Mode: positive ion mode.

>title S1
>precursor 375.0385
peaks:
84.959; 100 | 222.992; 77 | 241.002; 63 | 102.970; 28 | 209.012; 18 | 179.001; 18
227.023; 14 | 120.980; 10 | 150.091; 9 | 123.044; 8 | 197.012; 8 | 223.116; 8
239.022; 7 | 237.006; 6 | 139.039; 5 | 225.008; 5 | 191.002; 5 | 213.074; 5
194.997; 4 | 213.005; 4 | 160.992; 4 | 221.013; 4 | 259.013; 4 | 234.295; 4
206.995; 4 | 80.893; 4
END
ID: Fragments with one fitting formula: 150.091 C9H12NO+, 123.044 C7H7O2+. Formula: undetermined. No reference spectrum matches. tR 3.8 min.

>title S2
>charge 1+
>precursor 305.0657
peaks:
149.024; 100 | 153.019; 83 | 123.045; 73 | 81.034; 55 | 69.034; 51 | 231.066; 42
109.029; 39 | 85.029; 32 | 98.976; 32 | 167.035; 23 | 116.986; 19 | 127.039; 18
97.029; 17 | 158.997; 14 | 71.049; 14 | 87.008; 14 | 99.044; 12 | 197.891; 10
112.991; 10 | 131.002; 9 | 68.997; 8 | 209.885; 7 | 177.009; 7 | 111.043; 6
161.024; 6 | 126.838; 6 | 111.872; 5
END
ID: Composition C15H13O7+; not identified further. Class: Flavonoids. tR 3.8 min.
Peak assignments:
- 68.997 C3HO2+
- 69.034 C4H5O+
- 71.049 C4H7O+
- 81.034 C5H5O+
- 85.029 C4H5O2+
- 87.008 C3H3O3+
- 97.029 C5H5O2+
- 99.044 C5H7O2+
- 109.029 C6H5O2+
- 111.043 C6H7O2+
- 123.045 C7H7O2+
- 127.039 C6H7O3+

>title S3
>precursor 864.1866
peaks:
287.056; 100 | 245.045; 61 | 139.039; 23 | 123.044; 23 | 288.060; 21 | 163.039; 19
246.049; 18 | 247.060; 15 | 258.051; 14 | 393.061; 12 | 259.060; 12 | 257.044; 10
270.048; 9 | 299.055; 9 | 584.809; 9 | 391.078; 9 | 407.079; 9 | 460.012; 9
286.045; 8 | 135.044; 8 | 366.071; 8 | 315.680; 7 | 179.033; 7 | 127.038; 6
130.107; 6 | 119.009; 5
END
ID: Fragments with one fitting formula: 139.039 C7H7O3+, 123.044 C7H7O2+. Formula: undetermined. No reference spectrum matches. tR 3.9 min.

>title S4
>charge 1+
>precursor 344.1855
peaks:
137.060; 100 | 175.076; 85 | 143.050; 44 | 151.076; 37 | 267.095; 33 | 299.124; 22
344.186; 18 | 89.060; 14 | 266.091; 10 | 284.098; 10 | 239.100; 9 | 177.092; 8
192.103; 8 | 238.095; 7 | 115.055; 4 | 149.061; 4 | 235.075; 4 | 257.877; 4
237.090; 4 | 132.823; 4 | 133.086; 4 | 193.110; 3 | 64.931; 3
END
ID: Composition C20H26NO4+; not identified further. This scan alone may not settle the call. tR 3.9 min.

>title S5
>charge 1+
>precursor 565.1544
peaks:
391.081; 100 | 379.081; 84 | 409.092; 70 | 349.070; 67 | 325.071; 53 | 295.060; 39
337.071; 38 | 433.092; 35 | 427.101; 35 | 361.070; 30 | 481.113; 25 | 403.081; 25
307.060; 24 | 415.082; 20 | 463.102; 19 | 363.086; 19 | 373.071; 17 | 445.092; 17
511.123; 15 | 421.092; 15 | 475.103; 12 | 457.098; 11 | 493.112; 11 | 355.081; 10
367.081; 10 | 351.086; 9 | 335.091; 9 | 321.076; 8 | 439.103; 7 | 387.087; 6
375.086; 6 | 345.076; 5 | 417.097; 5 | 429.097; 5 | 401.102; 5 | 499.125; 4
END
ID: Composition C26H29O14+; not identified further. tR 4.1 min.

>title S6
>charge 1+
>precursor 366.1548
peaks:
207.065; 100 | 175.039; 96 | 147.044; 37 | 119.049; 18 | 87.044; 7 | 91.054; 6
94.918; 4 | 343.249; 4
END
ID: Best ion formula, uncertain: C18H24NO7+. tR 4.3 min.
Peak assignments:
- 87.044 C4H7O2+
- 91.054 C7H7+
- 119.049 C8H7O+
- 147.044 C9H7O2+
- 175.039 C10H7O3+
- 207.065 C11H11O4+

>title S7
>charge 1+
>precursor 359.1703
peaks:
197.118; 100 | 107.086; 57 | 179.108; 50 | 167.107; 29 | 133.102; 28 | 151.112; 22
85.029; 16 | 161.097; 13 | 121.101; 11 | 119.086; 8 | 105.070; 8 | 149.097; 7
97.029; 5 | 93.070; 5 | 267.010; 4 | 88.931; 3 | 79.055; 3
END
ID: Fragments with one fitting formula: 121.101 C9H13+, 119.086 C9H11+, 107.086 C8H11+, 105.070 C8H9+, 97.029 C5H5O2+, 93.070 C7H9+, 85.029 C4H5O2+. Formula: undetermined. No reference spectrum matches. tR 4.5 min.

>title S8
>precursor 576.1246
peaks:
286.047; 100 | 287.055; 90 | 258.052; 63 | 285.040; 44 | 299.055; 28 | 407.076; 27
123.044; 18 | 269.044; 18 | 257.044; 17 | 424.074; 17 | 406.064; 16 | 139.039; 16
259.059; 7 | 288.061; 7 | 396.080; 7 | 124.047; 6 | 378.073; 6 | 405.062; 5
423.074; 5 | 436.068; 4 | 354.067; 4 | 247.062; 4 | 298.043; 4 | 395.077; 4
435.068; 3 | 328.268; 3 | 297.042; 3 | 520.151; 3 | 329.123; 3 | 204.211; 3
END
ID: Best ion formula, uncertain: C30H23O12+. The selected precursor is its M+1 isotope peak. tR 4.8 min.

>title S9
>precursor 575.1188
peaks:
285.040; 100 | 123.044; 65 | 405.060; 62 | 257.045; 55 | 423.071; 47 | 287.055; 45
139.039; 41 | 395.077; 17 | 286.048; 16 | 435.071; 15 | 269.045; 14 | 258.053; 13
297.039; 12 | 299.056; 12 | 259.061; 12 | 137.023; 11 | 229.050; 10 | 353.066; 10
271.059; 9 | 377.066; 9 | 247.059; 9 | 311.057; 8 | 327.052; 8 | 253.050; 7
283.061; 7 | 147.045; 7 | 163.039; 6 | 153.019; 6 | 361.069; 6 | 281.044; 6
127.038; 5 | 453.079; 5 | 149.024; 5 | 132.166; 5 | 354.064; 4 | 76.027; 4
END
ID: Ion C30H23O12+, likely [M+H]+ of C30H22O12; structure open. tR 4.8 min.
Peak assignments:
- 123.044 C7H7O2+
- 127.038 C6H7O3+
- 137.023 C7H5O3+
- 139.039 C7H7O3+
- 149.024 C8H5O3+
- 153.019 C7H5O4+
- 163.039 C9H7O3+
- 229.050 C13H9O4+
- 247.059 C13H11O5+
- 257.045 C14H9O5+
- 269.045 C15H9O5+
- 271.059 C15H11O5+
- 281.044 C16H9O5+
- 287.055 C15H11O6+
- 297.039 C16H9O6+
- 361.069 C21H13O6+
- 377.066 C21H13O7+
- 405.060 C22H13O8+
- 423.071 C22H15O9+
- 435.071 C23H15O9+
- 453.079 C23H17O10+

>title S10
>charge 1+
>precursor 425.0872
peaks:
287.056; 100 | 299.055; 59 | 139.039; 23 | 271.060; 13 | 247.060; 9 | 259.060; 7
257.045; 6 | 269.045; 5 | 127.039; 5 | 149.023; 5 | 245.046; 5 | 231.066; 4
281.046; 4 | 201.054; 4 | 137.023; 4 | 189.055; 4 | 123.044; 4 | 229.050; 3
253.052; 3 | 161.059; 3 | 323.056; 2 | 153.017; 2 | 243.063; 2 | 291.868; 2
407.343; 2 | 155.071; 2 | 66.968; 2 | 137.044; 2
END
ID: Composition C22H17O9+; not identified further. tR 4.8 min.

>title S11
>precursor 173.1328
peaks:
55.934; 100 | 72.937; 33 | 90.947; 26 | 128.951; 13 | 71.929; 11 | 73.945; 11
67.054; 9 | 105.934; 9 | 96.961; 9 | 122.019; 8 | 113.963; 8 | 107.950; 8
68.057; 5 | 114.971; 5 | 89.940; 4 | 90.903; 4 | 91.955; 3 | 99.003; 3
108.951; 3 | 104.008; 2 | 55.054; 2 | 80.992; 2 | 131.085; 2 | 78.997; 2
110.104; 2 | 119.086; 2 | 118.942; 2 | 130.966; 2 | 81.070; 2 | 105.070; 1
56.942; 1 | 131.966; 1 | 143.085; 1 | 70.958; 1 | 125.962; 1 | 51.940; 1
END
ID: Reads as inorganic or metal-containing ion. tR 4.9 min.

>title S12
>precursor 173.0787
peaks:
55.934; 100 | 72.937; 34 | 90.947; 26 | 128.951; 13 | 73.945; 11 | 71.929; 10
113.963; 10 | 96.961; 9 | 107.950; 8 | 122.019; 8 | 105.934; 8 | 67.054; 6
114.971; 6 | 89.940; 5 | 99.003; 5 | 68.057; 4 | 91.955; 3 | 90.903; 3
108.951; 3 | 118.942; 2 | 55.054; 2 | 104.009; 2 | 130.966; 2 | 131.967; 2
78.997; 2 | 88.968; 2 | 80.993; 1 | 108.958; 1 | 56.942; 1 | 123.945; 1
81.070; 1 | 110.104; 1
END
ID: Reads as inorganic or metal-containing ion. tR 5.1 min.

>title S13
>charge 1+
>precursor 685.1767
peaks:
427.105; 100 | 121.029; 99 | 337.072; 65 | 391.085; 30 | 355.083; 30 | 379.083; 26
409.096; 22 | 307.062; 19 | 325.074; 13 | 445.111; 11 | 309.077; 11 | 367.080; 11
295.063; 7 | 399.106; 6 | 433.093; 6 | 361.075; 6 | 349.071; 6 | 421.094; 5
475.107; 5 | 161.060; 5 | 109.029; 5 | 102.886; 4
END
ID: Composition C33H33O16+; not identified further. This scan alone may not settle the call. tR 5.2 min.

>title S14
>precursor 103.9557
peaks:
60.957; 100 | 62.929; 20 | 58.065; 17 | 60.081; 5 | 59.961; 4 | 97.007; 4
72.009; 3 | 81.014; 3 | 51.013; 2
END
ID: Reads as inorganic or metal-containing ion. tR 5.3 min.

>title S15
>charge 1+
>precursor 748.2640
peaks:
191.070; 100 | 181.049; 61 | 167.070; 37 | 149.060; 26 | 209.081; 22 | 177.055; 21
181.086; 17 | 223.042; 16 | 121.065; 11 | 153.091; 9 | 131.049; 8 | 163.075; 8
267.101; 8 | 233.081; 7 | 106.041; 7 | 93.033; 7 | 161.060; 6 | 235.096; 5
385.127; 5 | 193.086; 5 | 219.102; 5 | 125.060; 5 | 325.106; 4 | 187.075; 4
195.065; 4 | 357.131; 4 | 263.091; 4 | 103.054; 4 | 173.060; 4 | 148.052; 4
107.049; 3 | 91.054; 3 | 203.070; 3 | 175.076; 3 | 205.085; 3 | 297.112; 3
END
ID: Fragments with one fitting formula: 167.070 C9H11O3+, 121.065 C8H9O+, 93.033 C6H5O+. Candidate ion formulas, none certain: C36H46NO14S+, score 0.46. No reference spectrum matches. tR 5.7 min.

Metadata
Species: Piper arboreum
Study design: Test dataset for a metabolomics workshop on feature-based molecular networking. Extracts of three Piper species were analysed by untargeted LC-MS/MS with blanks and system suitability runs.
This injection: method: Orbitrap ID-X, LC-MS/MS
Data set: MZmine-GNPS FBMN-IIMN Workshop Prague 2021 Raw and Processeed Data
